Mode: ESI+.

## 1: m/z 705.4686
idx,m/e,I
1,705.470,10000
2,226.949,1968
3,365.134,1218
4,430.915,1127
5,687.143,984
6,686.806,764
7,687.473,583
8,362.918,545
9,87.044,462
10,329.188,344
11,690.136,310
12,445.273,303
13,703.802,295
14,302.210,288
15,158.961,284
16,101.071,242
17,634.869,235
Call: Small ions: 101.071 C4H9N2O+, 87.044 C4H7O2+. No confident formula. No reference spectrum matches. Observed at 10.4 min.

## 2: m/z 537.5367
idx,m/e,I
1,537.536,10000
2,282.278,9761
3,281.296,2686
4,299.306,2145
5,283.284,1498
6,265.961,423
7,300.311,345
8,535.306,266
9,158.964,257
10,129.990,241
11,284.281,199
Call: Tentatively N-[2-(hexadecanoylamino)ethyl]hexadecanamide, CCCCCCCCCCCCCCCC(=O)NCCNC(=O)CCCCCCCCCCCCCCC or a related isomer (C34H68N2O2, [M+H]+). Class: Fatty Acyls. Estimated probability 0.66. Observed at 10.5 min.
Ranked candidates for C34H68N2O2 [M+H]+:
- N-[2-(hexadecanoylamino)ethyl]hexadecanamide, CCCCCCCCCCCCCCCC(=O)NCCNC(=O)CCCCCCCCCCCCCCC (66%)
- none of these (34%)
Peaks:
- m/z 281.296 C18H37N2+
- m/z 282.278 C18H36NO+
- m/z 299.306 C18H39N2O+
- m/z 537.536 C34H69N2O2+ precursor

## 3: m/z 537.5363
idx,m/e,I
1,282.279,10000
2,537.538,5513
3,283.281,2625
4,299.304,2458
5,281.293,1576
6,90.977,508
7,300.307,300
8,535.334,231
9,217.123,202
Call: Tentatively N-[2-(hexadecanoylamino)ethyl]hexadecanamide, CCCCCCCCCCCCCCCC(=O)NCCNC(=O)CCCCCCCCCCCCCCC or a related isomer (C34H68N2O2, [M+H]+). A better scan would help confirm this. Estimated probability 0.70. Observed at 10.5 min.
Ranked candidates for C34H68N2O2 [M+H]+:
- N-[2-(hexadecanoylamino)ethyl]hexadecanamide, CCCCCCCCCCCCCCCC(=O)NCCNC(=O)CCCCCCCCCCCCCCC (70%)
- none of these (30%)
Peaks:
- m/z 281.293 C18H37N2+
- m/z 282.279 C18H36NO+
- m/z 299.304 C18H39N2O+
- m/z 537.538 C34H69N2O2+ precursor

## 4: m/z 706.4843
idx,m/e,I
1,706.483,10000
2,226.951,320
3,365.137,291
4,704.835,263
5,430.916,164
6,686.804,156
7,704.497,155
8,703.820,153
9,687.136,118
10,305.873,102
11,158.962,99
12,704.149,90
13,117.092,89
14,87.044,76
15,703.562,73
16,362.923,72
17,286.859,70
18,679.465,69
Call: Small ions: 117.092 C6H13O2+, 87.044 C4H7O2+. No confident formula. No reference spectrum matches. Observed at 10.5 min.

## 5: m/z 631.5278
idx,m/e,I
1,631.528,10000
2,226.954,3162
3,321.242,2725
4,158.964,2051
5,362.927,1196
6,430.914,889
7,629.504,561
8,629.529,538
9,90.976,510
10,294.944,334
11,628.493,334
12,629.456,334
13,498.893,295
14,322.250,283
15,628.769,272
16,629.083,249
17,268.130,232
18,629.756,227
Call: Best ion formula, uncertain: C38H72NaO5+. A better scan would help confirm this. Observed at 10.5 min.

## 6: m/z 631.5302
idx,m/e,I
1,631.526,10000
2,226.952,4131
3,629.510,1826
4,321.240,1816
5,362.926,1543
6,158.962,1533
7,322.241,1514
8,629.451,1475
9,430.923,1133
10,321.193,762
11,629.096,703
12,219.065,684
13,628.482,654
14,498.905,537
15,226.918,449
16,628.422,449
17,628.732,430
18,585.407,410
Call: Best ion formula, uncertain: C38H72NaO5+. A better scan would help confirm this. Observed at 10.6 min.

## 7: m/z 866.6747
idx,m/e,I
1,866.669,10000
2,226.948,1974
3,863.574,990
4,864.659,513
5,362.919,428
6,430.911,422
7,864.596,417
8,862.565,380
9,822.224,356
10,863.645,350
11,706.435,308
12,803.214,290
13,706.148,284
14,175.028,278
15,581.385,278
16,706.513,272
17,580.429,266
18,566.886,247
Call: Best ion formula, uncertain: C48H93NNaO10+. Another ion of the same compound would help confirm this. Observed at 10.6 min.

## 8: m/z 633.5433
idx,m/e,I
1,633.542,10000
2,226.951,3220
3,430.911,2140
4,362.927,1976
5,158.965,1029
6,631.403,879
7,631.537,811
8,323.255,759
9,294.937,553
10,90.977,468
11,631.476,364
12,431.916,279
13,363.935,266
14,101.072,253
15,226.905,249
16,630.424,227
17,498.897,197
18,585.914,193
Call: Best ion formula, uncertain: C38H74NaO5+. Another ion of the same compound would help confirm this. Observed at 10.6 min.

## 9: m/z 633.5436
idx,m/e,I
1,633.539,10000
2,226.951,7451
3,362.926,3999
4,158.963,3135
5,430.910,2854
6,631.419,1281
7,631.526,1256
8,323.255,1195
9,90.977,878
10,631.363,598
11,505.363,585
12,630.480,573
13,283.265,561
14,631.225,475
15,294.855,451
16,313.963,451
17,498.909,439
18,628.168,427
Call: Best ion formula, uncertain: C38H74NaO5+. Another ion of the same compound would help confirm this. Some main peaks are unassigned, so the spectrum may be mixed. Observed at 10.6 min.

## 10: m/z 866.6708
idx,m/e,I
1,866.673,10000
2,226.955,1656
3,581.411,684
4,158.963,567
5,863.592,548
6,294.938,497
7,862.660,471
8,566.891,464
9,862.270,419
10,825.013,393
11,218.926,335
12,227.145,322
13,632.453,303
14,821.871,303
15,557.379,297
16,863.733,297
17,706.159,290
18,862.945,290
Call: Best ion formula, uncertain: C48H93NNaO10+. Another ion of the same compound would help confirm this. Observed at 10.6 min.

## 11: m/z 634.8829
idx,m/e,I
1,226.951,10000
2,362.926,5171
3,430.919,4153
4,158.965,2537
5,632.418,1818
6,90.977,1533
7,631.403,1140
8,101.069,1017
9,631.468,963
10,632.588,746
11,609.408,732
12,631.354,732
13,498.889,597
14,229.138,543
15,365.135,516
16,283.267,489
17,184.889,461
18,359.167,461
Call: Likely inorganic or metal-containing ion. Estimated probability 0.80. Observed at 10.7 min.

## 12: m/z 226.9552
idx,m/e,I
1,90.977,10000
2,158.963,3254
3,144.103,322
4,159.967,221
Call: Likely inorganic or metal-containing ion. A better scan would help confirm this. Estimated probability 0.64. Observed at 10.7 min.

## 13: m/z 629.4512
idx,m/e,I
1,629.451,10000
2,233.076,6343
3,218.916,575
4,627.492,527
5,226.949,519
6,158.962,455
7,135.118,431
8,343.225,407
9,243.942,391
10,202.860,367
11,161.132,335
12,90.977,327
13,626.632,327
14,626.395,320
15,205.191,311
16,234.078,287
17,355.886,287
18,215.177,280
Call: Best ion formula, uncertain: C37H61N2O6+. A better scan would help confirm this. Estimated probability 0.77. Observed at 10.7 min.
Peaks:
- m/z 161.132 C12H17+
- m/z 205.191 C10H25N2O2+
- m/z 233.076 C8H13N2O6+
- m/z 343.225 C22H31O3+
- m/z 629.451 C37H61N2O6+ precursor

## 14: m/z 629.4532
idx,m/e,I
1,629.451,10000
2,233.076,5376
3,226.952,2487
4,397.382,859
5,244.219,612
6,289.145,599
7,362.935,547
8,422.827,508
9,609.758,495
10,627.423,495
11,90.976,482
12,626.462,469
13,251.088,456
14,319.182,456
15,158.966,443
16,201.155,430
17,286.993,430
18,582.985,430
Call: Best ion formula, uncertain: C37H61N2O6+. A better scan would help confirm this. Estimated probability 0.78. Observed at 10.8 min.
Peaks:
- m/z 233.076 C8H13N2O6+
- m/z 244.219 C18H28+•
- m/z 289.145 C20H19NO+•
- m/z 397.382 C29H49+
- m/z 629.451 C37H61N2O6+ precursor

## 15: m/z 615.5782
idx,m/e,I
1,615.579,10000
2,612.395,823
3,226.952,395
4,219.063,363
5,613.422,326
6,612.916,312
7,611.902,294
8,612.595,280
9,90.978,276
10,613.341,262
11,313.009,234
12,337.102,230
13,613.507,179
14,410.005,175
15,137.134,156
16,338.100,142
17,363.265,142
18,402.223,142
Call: Best ion formula, uncertain: C38H76N2NaO2+. Another ion of the same compound would help confirm this. Observed at 10.8 min.

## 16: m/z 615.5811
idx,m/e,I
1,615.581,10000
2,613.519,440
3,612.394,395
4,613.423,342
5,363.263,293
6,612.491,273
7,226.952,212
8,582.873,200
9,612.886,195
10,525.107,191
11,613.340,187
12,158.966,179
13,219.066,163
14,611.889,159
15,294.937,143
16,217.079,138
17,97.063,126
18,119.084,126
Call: Best ion formula, uncertain: C38H76N2NaO2+. Another ion of the same compound would help confirm this. Observed at 10.8 min.

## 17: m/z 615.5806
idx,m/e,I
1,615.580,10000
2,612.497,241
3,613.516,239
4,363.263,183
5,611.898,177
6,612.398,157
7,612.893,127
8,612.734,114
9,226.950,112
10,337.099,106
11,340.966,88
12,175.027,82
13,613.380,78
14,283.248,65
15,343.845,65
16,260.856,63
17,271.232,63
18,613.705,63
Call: Best ion formula, uncertain: C38H76N2NaO2+. Another ion of the same compound would help confirm this. Observed at 10.8 min.

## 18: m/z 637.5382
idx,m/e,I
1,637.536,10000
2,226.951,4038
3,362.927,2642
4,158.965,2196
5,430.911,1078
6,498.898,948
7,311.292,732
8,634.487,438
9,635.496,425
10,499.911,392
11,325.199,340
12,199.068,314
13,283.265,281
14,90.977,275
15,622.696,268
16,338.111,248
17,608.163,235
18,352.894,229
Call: Likely inorganic or metal-containing ion. Estimated probability 0.80. Observed at 10.8 min.

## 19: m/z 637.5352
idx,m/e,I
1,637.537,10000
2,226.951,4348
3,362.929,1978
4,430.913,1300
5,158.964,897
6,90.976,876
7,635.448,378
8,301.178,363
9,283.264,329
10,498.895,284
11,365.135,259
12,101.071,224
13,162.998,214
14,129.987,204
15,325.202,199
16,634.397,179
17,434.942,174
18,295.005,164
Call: Likely inorganic or metal-containing ion. Estimated probability 0.80. Observed at 10.8 min.

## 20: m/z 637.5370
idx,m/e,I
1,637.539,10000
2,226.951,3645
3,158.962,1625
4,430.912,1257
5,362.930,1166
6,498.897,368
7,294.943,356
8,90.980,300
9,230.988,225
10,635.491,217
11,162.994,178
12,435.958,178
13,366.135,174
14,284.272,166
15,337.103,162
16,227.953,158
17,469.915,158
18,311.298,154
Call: Likely inorganic or metal-containing ion. Estimated probability 0.80. Observed at 10.9 min.

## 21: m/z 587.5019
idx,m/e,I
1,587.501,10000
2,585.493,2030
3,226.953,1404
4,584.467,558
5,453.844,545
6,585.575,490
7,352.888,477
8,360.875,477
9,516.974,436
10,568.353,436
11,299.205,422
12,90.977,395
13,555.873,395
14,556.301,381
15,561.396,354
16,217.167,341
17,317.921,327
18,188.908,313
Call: Composition C36H68NaO4+; not identified further. Another ion of the same compound would help confirm this. Observed at 10.9 min.

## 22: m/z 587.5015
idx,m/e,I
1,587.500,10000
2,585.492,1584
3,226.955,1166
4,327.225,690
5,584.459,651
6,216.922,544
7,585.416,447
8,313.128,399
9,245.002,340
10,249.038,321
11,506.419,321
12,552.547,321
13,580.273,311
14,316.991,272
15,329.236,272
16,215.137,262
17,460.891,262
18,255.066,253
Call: Composition C36H68NaO4+; not identified further. Another ion of the same compound would help confirm this. Observed at 10.9 min.

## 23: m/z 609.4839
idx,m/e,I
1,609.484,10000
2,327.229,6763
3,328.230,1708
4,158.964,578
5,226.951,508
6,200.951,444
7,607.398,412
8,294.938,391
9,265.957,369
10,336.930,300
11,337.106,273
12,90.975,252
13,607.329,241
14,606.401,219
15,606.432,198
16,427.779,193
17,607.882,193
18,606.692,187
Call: Best ion formula, uncertain: C40H65O4+. A better scan would help confirm this. Observed at 10.9 min.

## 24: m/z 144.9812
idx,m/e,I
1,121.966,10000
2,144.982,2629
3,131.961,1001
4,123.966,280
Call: Likely inorganic or metal-containing ion. Estimated probability 0.80. Observed at 11.0 min.

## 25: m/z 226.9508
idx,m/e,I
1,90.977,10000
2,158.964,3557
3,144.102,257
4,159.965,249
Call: Reads as salt cluster ion (C3HO4F3Na3+). A better scan would help confirm this. Estimated probability 0.90. Observed at 11.0 min.

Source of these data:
Organism: Homo sapiens
Instrument: maXis
Study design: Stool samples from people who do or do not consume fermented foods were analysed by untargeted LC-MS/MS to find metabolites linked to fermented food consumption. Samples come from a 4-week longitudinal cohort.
Material: feces
Title: Danone fermentation study
